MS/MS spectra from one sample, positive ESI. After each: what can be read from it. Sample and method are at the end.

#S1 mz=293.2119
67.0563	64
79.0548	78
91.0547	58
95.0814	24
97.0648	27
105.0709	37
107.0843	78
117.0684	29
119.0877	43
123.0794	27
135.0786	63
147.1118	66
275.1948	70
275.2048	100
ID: The ion at 147.1118 would be the monomer if this is a proton-bound dimer. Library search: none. No formula scored well. Small ions: 105.0709 C8H9+, 91.0547 C7H7+, 79.0548 C6H7+. Eluted at 6.2 min.

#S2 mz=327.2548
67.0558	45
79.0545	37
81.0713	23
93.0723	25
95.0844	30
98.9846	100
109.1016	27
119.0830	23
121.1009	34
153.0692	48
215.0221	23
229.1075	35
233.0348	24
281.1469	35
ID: Ion formula probably C19H35O4+. Eluted at 6.2 min.

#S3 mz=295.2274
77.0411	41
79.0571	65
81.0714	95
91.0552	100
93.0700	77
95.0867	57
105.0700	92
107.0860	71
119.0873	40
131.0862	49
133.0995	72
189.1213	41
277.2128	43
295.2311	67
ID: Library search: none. Tentative formulas, best first: C18H31O3+ 0.89. Assuming C18H31O3+: main product ions: 131.0862 C10H11+, 107.0860 C8H11+, 105.0700 C8H9+, 95.0867 C7H11+, 93.0700 C7H9+, 91.0552 C7H7+, 81.0714 C6H9+. Eluted at 6.2 min.

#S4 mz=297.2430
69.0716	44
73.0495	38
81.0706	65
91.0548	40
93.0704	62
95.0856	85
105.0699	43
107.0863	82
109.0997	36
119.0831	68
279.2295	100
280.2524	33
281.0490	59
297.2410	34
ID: The ion is C18H33O3+. Eluted at 6.3 min.

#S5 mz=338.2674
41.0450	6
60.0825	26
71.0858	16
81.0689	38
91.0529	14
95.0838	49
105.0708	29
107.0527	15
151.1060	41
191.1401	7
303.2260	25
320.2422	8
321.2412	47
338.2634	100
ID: Ion formula probably C20H36NO3+. Eluted at 6.3 min.

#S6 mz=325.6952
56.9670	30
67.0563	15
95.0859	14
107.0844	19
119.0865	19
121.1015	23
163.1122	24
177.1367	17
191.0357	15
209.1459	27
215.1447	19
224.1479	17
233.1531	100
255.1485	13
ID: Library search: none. No formula scored well. Small ions: 121.1015 C9H13+, 119.0865 C9H11+, 95.0859 C7H11+. Eluted at 6.3 min.

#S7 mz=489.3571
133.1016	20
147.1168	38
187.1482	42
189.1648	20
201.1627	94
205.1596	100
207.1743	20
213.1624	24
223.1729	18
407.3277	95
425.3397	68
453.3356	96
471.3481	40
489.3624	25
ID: [M+H]+ of C30H48O5; probably euscaphic acid, CC1CCC2(C(=O)O)CCC3(C)C(=CCC4C5(C)CC(O)C(O)C(C)(C)C5CCC43C)C2C1(C)O or a near isomer. Eluted at 6.3 min.
Peak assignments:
133.1016 C10H13+
147.1168 C11H15+
187.1482 C14H19+
189.1648 C14H21+
201.1627 C15H21+
205.1596 C14H21O+
207.1743 C14H23O+
213.1624 C16H21+
425.3397 C29H45O2+ (CH2O2 + H2O lost)
453.3356 C30H45O3+ (2 H2O lost)
471.3481 C30H47O4+ (H2O lost)
489.3624 C30H49O5+ precursor
Possible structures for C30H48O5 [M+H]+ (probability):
euscaphic acid, CC1CCC2(C(=O)O)CCC3(C)C(=CCC4C5(C)CC(O)C(O)C(C)(C)C5CCC43C)C2C1(C)O 47%
arjunic acid, CC1(C)CCC2(C(=O)O)CCC3(C)C(=CCC4C5(C)CC(O)C(O)C(C)(C)C5CCC43C)C2C1O 7%
CC(C(=O)O)C1(O)CCC2C3=CCC4C5(C)CC(O)C(O)C(C)(C)C5CCC4(C)C3(C)CCC21C 4%
CC1(C)CCC2(C(=O)O)CCC3(C)C(=CCC4C5(C)CC(O)C(O)C(C)(C)C5CCC43C)C2(O)C1 4%
none of these 38%

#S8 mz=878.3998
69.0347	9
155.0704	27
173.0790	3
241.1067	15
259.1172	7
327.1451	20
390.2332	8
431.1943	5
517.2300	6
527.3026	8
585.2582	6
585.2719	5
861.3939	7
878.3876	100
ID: Ion formula probably C40H64NO20+. Eluted at 6.3 min.
Peak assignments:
69.0347 C4H5O+
155.0704 C8H11O3+
241.1067 C12H17O5+
259.1172 C12H19O6+
327.1451 C16H23O7+
431.1943 C20H31O10+
517.2300 C24H37O12+
585.2719 C25H45O15+

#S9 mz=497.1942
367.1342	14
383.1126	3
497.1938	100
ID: Tentatively c1ccc(OCC2CO2)c(Cc2ccc(OCC3CO3)c(Cc3ccc(OCC4CO4)cc3)c2)c1 or a related isomer (C29H30O6, [M+Na]+). Another ion of the same compound would help confirm this. Eluted at 6.3 min.

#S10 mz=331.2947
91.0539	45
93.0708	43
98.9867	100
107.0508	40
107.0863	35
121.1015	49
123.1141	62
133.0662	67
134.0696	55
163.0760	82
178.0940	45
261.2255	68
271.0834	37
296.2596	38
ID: The ion is C18H39N2O3+. Another ion of the same compound would help confirm this. Eluted at 6.3 min.

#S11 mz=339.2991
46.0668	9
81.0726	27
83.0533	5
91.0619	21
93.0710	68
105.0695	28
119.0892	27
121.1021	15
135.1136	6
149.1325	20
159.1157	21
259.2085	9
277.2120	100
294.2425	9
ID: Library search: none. No formula scored well. Small ions: 121.1021 C9H13+, 93.0710 C7H9+. Eluted at 6.3 min.

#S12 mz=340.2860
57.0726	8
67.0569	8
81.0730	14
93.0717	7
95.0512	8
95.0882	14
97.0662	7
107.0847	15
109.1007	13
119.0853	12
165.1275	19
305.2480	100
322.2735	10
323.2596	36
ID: C20H38NO3+; most likely C20H34O3 as [M+NH4]+. No structure assigned. Eluted at 6.3 min.
Peak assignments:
97.0662 C6H9O+
107.0847 C8H11+
109.1007 C8H13+
119.0853 C9H11+
165.1275 C11H17O+ (C9H21NO2 lost)
305.2480 C20H33O2+ (H2O + NH3 lost)
322.2735 C20H36NO2+ (H2O lost)
323.2596 C20H35O3+ (NH3 lost)
Possible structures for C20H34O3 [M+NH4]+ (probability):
CCCCCCc1ccc(CCCCCCCCCC(=O)O)o1 (in silico) 5%
9-(5-hexyl-3-methylfuran-2-yl)nonanoic acid, CCCCCCc1cc(C)c(CCCCCCCCC(=O)O)o1 3%
9-(5-heptylfuran-2-yl)nonanoic acid, CCCCCCCc1ccc(CCCCCCCCC(=O)O)o1 3%
none of these 89%

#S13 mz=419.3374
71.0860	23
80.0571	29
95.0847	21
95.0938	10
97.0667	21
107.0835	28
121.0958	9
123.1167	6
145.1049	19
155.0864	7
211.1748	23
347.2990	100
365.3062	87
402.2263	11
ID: Ion formula probably C23H47O6+. This scan alone may not settle the call. Some main peaks are unassigned, so the spectrum may be mixed. Eluted at 6.3 min.

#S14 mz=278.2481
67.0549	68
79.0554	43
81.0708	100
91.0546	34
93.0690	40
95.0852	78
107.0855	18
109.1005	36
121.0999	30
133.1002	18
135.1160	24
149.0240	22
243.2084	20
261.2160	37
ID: Tentatively the lipid FA 18:3 amide (C18H31NO, [M+H]+). Eluted at 6.3 min.
Peak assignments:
67.0549 C5H7+
79.0554 C6H7+ (C12H25NO lost)
81.0708 C6H9+ (C12H23NO lost)
91.0546 C7H7+ (C11H25NO lost)
93.0690 C7H9+ (C11H23NO lost)
95.0852 C7H11+ (C11H21NO lost)
107.0855 C8H11+ (C10H21NO lost)
109.1005 C8H13+ (C10H19NO lost)
133.1002 C10H13+ (C8H19NO lost)
135.1160 C10H15+ (C8H17NO lost)

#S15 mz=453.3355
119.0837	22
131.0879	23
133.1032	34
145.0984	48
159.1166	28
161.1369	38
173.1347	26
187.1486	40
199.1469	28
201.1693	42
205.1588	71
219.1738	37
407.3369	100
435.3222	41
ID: The ion is C30H45O3+. Eluted at 6.3 min.

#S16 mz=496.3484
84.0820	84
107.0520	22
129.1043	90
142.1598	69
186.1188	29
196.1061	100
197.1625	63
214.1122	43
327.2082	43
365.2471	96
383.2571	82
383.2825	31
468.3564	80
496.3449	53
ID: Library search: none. No formula scored well. Precursor loses CO to 468.3564. Small ions: 142.1598 C9H20N+, 84.0820 C5H10N+. Eluted at 6.3 min.

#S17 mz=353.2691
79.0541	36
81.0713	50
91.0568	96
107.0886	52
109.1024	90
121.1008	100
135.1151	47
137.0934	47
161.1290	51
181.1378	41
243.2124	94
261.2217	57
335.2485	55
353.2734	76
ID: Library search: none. No formula scored well. Small ions: 109.1024 C8H13+, 81.0713 C6H9+. Eluted at 6.4 min.

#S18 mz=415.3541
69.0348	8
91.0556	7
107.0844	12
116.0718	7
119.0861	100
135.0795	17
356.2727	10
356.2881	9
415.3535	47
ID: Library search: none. Tentative formulas, best first: C23H47N2O4+ 0.43; C28H47O2+ 0.35. Small ions: 119.0861 C9H11+, 116.0718 C5H10NO2+, 69.0348 C4H5O+. Eluted at 6.4 min.

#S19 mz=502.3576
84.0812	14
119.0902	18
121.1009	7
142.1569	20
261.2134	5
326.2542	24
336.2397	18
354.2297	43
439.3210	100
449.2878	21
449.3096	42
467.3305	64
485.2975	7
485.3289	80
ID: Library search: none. No formula scored well. Precursor loses NH3 to 485.3289. Small ions: 84.0812 C5H10N+. Eluted at 6.4 min.

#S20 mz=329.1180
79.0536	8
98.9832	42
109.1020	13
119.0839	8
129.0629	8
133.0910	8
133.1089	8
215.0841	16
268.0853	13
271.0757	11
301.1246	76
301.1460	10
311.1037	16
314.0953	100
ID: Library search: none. No formula scored well. Precursor loses CO to 301.1246. Small ions: 109.1020 C8H13+. Eluted at 6.4 min.

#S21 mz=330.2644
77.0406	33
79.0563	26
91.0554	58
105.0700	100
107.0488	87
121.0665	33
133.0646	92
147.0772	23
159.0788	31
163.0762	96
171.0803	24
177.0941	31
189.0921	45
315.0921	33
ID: Ion formula probably C18H36NO4+. Eluted at 6.4 min.
Peak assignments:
91.0554 C7H7+
105.0700 C8H9+
107.0488 C7H7O+
121.0665 C8H9O+
133.0646 C9H9O+ (C9H27NO3 lost)
163.0762 C10H11O2+ (C8H25NO2 lost)

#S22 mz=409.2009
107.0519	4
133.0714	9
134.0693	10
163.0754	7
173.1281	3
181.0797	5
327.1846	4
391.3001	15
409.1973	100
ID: The ion is C23H30NaO5+. Another ion of the same compound would help confirm this. Eluted at 6.4 min.

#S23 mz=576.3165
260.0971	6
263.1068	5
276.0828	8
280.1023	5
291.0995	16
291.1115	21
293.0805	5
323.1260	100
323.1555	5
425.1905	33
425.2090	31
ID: Ion formula probably C31H46NO9+. Some main peaks are unassigned, so the spectrum may be mixed. Eluted at 6.4 min.

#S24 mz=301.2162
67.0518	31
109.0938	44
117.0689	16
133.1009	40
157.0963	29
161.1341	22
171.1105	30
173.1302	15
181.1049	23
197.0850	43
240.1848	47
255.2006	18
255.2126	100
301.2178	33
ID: Ion formula probably C20H29O2+. Eluted at 6.5 min.

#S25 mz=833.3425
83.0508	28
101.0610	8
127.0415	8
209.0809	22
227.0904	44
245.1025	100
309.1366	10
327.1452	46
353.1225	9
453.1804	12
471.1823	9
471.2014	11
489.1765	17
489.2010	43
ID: Ion formula probably C38H57O20+. Eluted at 6.5 min.
Peak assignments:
101.0610 C5H9O2+
209.0809 C11H13O4+
227.0904 C11H15O5+
245.1025 C11H17O6+
309.1366 C16H21O6+
327.1452 C16H23O7+
353.1225 C17H21O8+
471.2014 C26H31O8+
489.1765 C25H29O10+
489.2010 C22H33O12+

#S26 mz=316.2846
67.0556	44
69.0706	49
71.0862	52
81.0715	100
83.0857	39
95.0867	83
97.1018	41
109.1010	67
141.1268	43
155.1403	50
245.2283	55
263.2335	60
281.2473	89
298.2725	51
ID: The ion is C18H38NO3+. Eluted at 6.5 min.
Peak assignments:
67.0556 C5H7+
69.0706 C5H9+
71.0862 C5H11+
83.0857 C6H11+
95.0867 C7H11+
97.1018 C7H13+
109.1010 C8H13+
141.1268 C9H17O+ (C9H21NO2 lost)
245.2283 C18H29+ (H9NO3 lost)
281.2473 C18H33O2+ (H2O + NH3 lost)
298.2725 C18H36NO2+ (H2O lost)

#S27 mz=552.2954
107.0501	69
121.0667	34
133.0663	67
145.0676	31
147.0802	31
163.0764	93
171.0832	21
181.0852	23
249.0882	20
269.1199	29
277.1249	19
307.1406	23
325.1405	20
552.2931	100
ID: Ion formula probably C32H42NO7+. Eluted at 6.5 min.
Peak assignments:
107.0501 C7H7O+
133.0663 C9H9O+
147.0802 C10H11O+
163.0764 C10H11O2+
181.0852 C10H13O3+
277.1249 C19H17O2+
552.2931 C32H42NO7+ precursor

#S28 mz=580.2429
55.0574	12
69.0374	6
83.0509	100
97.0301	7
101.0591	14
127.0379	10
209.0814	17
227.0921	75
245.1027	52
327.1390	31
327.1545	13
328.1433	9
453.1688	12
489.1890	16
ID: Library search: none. No formula scored well. Eluted at 6.5 min.

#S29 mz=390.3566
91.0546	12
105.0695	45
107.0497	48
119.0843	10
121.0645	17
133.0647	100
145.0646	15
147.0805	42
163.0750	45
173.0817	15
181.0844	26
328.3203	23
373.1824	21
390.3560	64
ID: Ion formula probably C22H48NO4+. Eluted at 6.5 min.

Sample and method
Source given for the study: unidentified soil organisms
Mass spectrometer: TripleTOF 5600
Run details: method: positive mode, TripleTOF 5600; material: soil
Dataset: Nitrogen deposition soil samples
